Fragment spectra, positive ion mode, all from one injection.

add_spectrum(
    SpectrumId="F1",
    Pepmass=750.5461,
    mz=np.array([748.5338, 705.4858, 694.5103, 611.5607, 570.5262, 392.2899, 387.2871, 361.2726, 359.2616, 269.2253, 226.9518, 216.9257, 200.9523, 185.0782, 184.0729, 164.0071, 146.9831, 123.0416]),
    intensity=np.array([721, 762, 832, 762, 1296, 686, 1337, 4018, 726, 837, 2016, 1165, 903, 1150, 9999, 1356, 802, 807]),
    label=["", "", "", "", "", "C20H43NO4P+", "C25H39O3+", "C23H37O3+", "", "C20H29+", "", "", "", "", "C5H15NO4P+", "", "C4H4O4P+", ""]
)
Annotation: Likely the lipid PE O-38:6 (C43H76NO7P, [M+H]+). A better scan would help confirm this. It comes off at 9.1 min.

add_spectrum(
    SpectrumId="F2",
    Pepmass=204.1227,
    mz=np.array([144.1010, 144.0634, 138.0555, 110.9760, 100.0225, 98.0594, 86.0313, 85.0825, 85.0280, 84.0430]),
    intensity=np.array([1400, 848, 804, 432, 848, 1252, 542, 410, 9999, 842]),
    label=["C7H14NO2+ (loss of C2H4O2)", "", "C7H8NO2+ (loss of C2H10O2)", "", "", "C5H8NO+ (loss of C4H10O3)", "", "", "C4H5O2+ (loss of C5H13NO2)", ""]
)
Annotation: The ion is C9H18NO4+. A better scan would help confirm this. It comes off at 0.3 min.

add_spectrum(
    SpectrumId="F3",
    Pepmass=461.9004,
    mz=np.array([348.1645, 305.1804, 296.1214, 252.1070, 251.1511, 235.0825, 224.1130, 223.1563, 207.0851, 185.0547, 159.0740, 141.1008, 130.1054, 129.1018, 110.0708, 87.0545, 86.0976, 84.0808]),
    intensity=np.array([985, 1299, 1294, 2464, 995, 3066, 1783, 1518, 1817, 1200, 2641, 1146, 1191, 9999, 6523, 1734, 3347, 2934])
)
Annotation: Fragments with one fitting formula: 129.1018 C6H13N2O+, 110.0708 C5H8N3+, 87.0545 C3H7N2O+, 84.0808 C5H10N+. Formula: undetermined. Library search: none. It comes off at 3.0 min.

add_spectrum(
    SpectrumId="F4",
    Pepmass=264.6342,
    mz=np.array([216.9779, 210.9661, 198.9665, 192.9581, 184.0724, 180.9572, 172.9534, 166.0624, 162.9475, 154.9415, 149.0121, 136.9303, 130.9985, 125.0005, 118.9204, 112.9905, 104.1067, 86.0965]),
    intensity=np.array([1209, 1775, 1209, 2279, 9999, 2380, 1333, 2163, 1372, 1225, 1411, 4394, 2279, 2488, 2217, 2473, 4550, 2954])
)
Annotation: Formula: undetermined. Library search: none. It comes off at 6.4 min.

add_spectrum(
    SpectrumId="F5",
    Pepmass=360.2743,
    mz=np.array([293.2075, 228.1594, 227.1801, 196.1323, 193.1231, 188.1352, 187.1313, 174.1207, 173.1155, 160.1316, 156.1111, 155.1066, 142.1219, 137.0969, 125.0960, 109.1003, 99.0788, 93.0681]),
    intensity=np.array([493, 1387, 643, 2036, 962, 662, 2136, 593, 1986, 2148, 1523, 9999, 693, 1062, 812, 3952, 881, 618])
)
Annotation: Fragments with one fitting formula: 155.1066 C9H15O2+, 142.1219 C8H16NO+, 125.0960 C8H13O+, 109.1003 C8H13+. Candidate ion formulas, none certain: C19H38NO5+ (score 0.46, explains 41%). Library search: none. It comes off at 4.6 min.

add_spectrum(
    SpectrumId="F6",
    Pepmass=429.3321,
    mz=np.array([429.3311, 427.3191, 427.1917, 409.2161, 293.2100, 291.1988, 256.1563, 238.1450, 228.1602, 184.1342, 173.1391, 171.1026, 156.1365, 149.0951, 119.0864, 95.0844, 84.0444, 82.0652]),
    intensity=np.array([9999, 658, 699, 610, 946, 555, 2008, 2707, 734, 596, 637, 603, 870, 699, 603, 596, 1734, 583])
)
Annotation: Fragments with one fitting formula: 173.1391 C7H17N4O+, 84.0444 C4H6NO+, 82.0652 C5H8N+. Formula: undetermined. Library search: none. It comes off at 4.3 min.

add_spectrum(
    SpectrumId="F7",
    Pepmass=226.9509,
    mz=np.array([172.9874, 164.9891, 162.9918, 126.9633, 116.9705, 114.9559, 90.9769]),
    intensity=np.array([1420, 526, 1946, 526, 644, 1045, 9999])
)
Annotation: Reads as salt cluster ion (C3H3O6Na4+). It comes off at 10.4 min.

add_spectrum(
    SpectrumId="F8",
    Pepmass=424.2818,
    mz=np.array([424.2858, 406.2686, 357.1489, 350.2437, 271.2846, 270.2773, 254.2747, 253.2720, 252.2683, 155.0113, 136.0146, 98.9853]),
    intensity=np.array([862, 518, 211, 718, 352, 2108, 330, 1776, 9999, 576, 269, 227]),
    label=["C20H43NO6P+ precursor", "", "", "C17H37NO4P+ (loss of C3H6O2)", "", "C17H36NO+ (loss of C3H7O5P)", "", "", "C17H34N+ (loss of C3H9O6P)", "", "", ""]
)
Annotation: Ion C20H43NO6P+, likely [M+H]+ of C20H42NO6P; structure open. Class: Glycerophospholipids. It comes off at 6.3 min.

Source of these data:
Organism: Mus musculus
Mass spectrometer: maXis
Preparation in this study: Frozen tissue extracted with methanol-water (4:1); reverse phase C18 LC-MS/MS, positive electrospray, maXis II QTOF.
Sample metadata: latitude and longitude as deposited: 32.88 N, 117.23 W; method: C18 reverse phase, ESI positive, maXis II; extract: methanol-water (4:1); sex: female; treatment: gavage of labeled Leu-CA; material: colon; medium: normal chow
Dataset: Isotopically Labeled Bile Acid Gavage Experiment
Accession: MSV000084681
